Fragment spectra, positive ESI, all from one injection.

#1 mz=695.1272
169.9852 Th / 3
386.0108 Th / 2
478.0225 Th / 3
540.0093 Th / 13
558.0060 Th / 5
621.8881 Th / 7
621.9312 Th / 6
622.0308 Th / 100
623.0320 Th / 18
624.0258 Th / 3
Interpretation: Tentative composition C20H29N10O14P2+. This ion alone may not settle the call. Retention 0.4 min.

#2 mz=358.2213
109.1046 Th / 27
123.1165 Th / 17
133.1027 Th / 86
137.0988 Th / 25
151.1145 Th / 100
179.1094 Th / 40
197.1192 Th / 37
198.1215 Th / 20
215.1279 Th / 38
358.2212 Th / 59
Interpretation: No confident match or formula. Retention 3.3 min.

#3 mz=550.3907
95.0931 Th / 7
104.1125 Th / 15
184.0741 Th / 100
185.0714 Th / 9
220.9369 Th / 6
230.1305 Th / 6
280.2271 Th / 6 C17H30NO2+
341.3058 Th / 17 C21H41O3+
461.2693 Th / 21
532.3744 Th / 8 C28H55NO6P+ (H2O lost)
Interpretation: Likely the lipid LPC 20:1 (C28H56NO7P, [M+H]+). This scan alone may not settle the call. Retention 6.5 min.

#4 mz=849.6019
146.9848 Th / 17 C4H4O4P+
158.9639 Th / 7
184.0741 Th / 100
185.0742 Th / 14
310.9225 Th / 9
598.5475 Th / 8
722.5452 Th / 18 C42H77NO6P+ (C6H9NO2 lost)
723.5344 Th / 9 C42H76O7P+ (C6H10N2O lost)
781.6042 Th / 16
782.5722 Th / 8 C44H81NO8P+ (C4H5N lost)
Interpretation: Tentatively the lipid PC 40:7 (C48H82NO8P, [M+NH4]+). This ion alone may not settle the call. Retention 8.1 min.

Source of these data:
Source given for the study: animalia
MS platform: maXis
Preparation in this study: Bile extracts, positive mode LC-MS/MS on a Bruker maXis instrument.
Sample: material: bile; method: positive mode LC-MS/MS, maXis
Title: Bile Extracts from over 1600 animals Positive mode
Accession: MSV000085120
